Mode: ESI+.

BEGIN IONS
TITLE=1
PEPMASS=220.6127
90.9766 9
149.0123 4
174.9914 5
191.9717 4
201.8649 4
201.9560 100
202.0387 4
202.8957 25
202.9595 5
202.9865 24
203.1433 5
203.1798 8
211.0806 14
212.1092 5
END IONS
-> Reads as inorganic or metal-containing ion. Estimated probability 0.65. Energy setting: 10.

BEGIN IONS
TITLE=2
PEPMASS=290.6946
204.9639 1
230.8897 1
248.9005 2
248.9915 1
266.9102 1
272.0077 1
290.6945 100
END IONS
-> Reads as inorganic or metal-containing ion. Estimated probability 0.65. Energy setting: 10.

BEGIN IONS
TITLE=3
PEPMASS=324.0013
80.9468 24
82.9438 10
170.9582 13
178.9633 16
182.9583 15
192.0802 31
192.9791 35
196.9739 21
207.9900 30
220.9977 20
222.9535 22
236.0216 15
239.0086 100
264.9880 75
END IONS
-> Reads as iron adduct ion (FeC8H14NO9+). Estimated probability 0.82. Energy setting: 30.

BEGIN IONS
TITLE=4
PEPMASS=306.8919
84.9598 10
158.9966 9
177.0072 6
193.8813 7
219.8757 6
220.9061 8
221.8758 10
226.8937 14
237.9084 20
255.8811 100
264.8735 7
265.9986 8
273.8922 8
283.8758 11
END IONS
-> Reads as inorganic or metal-containing ion. Estimated probability 0.65. Energy setting: 25.

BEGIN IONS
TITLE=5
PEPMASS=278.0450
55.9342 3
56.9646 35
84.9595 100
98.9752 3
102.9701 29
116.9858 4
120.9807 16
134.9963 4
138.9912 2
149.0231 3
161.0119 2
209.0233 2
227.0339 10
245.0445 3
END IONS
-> Reads as calcium adduct ion (CaC12H14O5+). Estimated probability 0.61. Energy setting: 50.

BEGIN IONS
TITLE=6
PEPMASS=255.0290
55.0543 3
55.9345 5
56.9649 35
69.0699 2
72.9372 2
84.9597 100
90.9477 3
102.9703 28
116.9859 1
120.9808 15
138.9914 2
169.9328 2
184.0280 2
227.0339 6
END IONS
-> Reads as calcium adduct ion (CaC8H11N2O5+). Estimated probability 0.51. Energy setting: 50.

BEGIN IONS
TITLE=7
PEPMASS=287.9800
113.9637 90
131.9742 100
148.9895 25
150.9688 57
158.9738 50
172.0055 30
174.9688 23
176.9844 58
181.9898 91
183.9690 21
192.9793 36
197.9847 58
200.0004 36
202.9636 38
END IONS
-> Reads as inorganic or metal-containing ion. Estimated probability 0.80. Energy setting: 25.

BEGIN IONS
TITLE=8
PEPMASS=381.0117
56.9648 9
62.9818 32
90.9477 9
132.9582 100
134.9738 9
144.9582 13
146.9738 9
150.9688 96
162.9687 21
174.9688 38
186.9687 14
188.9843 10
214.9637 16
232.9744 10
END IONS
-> Reads as inorganic or metal-containing ion. Estimated probability 0.65. Energy setting: 50.

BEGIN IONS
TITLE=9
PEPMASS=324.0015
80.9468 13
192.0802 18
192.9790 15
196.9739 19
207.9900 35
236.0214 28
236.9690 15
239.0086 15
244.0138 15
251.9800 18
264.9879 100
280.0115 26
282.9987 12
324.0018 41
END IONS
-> Reads as iron adduct ion (FeC8H14NO9+). Estimated probability 0.82. Energy setting: 20.

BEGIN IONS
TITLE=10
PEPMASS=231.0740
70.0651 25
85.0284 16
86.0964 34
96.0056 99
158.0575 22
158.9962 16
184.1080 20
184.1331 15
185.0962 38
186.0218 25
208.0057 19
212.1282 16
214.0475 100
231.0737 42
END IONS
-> Tentatively Kynurenine, Nc1ccccc1C(=O)CC(N)C(=O)O or a related isomer (C10H12N2O3, [M+Na]+). Estimated probability 0.52. Energy setting: 25.
Ranked candidates for C10H12N2O3 [M+Na]+: Kynurenine, Nc1ccccc1C(=O)CC(N)C(=O)O (0.32) | other (0.68)
Peak assignments: 70.0651: C4H8N+ | 85.0284: C4H5O2+ | 96.0056: C2H3NNaO2+ | 158.0575: C8H9NNaO+ (loss of C2H3NO2) | 214.0475: C10H9NNaO3+ (loss of NH3) | 231.0737: C10H12N2NaO3+ precursor

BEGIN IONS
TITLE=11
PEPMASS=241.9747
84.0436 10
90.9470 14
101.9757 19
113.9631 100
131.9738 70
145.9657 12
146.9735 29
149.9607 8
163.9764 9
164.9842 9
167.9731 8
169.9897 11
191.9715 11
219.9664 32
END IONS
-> Reads as inorganic or metal-containing ion. Estimated probability 0.65. Energy setting: 25.

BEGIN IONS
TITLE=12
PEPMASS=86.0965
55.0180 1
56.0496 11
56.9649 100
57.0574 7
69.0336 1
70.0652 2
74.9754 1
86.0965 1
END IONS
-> Ion formula C5H12N+; adduct and structure open. May be an in-source fragment. Much of the strong signal is not assigned to this ion. Energy setting: 50.

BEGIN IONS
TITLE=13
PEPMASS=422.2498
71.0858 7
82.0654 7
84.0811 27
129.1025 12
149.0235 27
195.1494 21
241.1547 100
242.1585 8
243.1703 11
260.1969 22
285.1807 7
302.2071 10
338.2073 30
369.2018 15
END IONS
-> C18H36N3O8+; most likely C18H35N3O8 as [M+H]+. No structure assigned. Class: Carboxylic acids and derivatives. Estimated probability 0.78. Energy setting: 30.
Peak assignments: 71.0858: C5H11+ | 82.0654: C5H8N+ | 84.0811: C5H10N+ | 129.1025: C6H13N2O+ | 149.0235: C8H5O3+ | 195.1494: C11H19N2O+ | 241.1547: C12H21N2O3+ | 243.1703: C12H23N2O3+ | 260.1969: C12H26N3O3+ | 285.1807: C14H25N2O4+ | 302.2071: C14H28N3O4+ | 338.2073: C17H28N3O4+ (loss of CH8O4) | 369.2018: C18H29N2O6+ (loss of 2 H2O + NH3)

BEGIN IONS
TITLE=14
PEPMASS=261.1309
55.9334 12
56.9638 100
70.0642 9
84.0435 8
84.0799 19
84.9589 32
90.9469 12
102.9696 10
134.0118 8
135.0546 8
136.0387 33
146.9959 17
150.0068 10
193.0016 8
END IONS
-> Reads as calcium adduct ion (CaC7H24N3O3Na+). Estimated probability 0.51. Energy setting: 50.

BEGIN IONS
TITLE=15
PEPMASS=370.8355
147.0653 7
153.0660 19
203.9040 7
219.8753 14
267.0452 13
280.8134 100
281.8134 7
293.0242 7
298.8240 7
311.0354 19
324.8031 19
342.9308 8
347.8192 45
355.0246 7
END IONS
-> Reads as inorganic or metal-containing ion. Estimated probability 0.65. Energy setting: 25.

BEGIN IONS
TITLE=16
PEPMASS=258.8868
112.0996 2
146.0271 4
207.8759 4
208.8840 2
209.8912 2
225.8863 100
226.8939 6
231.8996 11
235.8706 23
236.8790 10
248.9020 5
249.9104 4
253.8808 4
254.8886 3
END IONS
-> Reads as inorganic or metal-containing ion. Estimated probability 0.80. Energy setting: 25.

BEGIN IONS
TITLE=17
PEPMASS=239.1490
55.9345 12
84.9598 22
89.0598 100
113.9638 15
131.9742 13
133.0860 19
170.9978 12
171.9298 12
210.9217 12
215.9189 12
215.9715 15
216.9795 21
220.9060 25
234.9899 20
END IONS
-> Tentatively pentaethylene glycol, OCCOCCOCCOCCOCCO or a related isomer (C10H22O6, [M+H]+). Much of the strong signal is not assigned to this ion. Energy setting: 25.

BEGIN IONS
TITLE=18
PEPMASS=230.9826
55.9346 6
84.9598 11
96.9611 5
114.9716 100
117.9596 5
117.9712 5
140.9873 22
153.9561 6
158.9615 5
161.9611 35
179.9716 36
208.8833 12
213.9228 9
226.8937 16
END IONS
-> Reads as inorganic or metal-containing ion. Estimated probability 0.80. Energy setting: 25.

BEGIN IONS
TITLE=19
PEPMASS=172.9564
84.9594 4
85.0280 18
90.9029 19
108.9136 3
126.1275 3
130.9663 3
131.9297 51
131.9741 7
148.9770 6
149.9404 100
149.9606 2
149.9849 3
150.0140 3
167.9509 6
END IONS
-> Reads as inorganic or metal-containing ion. Estimated probability 0.80. Energy setting: 20.

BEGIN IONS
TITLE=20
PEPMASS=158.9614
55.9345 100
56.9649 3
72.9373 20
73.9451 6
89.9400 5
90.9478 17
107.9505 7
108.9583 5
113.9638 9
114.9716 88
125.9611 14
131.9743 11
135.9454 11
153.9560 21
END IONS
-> Reads as inorganic or metal-containing ion. Estimated probability 0.80. Energy setting: 25.

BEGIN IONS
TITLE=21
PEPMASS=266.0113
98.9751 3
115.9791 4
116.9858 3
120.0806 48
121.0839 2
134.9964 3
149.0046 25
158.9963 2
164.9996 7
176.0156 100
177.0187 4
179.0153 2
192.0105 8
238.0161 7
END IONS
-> Reads as iron adduct ion (FeC10H12NO4+). Estimated probability 0.74. Energy setting: 30.

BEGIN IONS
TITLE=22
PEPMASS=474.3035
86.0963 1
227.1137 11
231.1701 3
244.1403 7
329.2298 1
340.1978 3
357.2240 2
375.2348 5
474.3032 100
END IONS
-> C20H40N7O6+; most likely C20H39N7O6 as [M+H]+. No structure assigned. Estimated probability 0.82. Energy setting: 25.
Peak assignments: 86.0963: C5H12N+ | 227.1137: C9H15N4O3+ | 231.1701: C11H23N2O3+ | 244.1403: C9H18N5O3+ | 329.2298: C14H29N6O3+ | 340.1978: C15H26N5O4+ | 357.2240: C15H29N6O4+ | 375.2348: C15H31N6O5+ (loss of C5H9NO) | 474.3032: C20H40N7O6+ precursor

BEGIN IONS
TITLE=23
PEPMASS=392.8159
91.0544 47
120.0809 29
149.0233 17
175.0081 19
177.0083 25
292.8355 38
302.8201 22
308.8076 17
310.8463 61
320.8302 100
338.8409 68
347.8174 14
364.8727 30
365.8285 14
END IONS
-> Reads as inorganic or metal-containing ion. Estimated probability 0.65. Energy setting: 25.

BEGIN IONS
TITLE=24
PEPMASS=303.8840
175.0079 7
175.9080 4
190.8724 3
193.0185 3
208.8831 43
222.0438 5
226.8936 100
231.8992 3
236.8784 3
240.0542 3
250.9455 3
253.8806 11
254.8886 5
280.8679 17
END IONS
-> Reads as inorganic or metal-containing ion. Estimated probability 0.80. Energy setting: 25.

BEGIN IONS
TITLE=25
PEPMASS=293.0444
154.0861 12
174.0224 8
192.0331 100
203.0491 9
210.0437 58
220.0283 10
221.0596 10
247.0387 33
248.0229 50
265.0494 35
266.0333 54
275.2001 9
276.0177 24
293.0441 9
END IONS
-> Reads as calcium adduct ion (CaC11H13N2O5+). Estimated probability 0.74. Energy setting: 20.

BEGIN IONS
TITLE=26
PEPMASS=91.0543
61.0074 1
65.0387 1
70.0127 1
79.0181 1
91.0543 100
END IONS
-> Best ion formula, uncertain: C7H7+. May be an in-source fragment. Estimated probability 0.72. Energy setting: 10.
Peak assignments: 65.0387: C5H5+ (loss of C2H2) | 91.0543: C7H7+ precursor

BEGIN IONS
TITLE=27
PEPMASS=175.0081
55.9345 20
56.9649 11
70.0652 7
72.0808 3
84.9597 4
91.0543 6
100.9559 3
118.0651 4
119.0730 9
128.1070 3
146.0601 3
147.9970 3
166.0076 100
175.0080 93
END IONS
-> Reads as iron adduct ion (FeC8H9N+). Estimated probability 0.77. Energy setting: 25.

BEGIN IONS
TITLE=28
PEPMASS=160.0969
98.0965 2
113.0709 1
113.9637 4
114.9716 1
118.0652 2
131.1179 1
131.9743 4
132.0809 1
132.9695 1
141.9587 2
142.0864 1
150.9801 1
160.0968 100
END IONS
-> Ion formula C7H14NO3+; adduct and structure open. Energy setting: 10.

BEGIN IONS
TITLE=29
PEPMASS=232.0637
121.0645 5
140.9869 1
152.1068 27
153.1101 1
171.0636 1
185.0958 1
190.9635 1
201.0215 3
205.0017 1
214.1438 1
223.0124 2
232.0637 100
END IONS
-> [M+H]+ of C9H13NO4S, probably N-Methyltyramine sulfate, CNCCc1ccc(OS(=O)(=O)O)cc1. Estimated probability 0.89. Energy setting: 10.
Ranked candidates for C9H13NO4S [M+H]+: N-Methyltyramine sulfate, CNCCc1ccc(OS(=O)(=O)O)cc1 (0.89) | other (0.11)
Peak assignments: 121.0645: C8H9O+ | 152.1068: C9H14NO+ (piece *Oc1ccc(CCNC)cc1) | 201.0215: C8H9O4S+ (loss of CH5N) | 232.0637: C9H14NO4S+ precursor

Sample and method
Source given for the study: Homo sapiens
Study: Recurrent unidentified spectra of human plasma (consensus spectra)
